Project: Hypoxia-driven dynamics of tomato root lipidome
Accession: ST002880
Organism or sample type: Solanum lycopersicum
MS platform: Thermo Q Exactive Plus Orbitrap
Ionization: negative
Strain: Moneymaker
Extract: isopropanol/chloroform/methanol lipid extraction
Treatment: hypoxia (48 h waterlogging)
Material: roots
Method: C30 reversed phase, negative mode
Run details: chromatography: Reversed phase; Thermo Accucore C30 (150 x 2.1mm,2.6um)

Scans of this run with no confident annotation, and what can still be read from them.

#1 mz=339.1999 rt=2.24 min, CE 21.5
{339.1995, 100} "C19H31O3S- (precursor)",{293.2128, 4} "C18H29O3- (CH2S lost)",{266.2376, 2},{242.0877, 2},{219.1754, 14} "C15H23O- (C4H8O2S lost)",{190.9272, 4},{117.9439, 2},{67.9766, 2}
Interpretation: C19H31O3S-; most likely C19H32O3S as [M-H]-. No structure assigned. This scan alone may not settle the call.

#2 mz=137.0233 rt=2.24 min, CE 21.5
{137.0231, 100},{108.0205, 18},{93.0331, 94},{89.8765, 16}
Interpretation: Likely inorganic or metal-containing ion. This scan alone may not settle the call. The spectrum may be mixed.

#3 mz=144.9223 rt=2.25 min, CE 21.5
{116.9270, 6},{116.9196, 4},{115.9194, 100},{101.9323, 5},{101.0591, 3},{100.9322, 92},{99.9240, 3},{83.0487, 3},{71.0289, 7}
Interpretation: Likely inorganic or metal-containing ion.
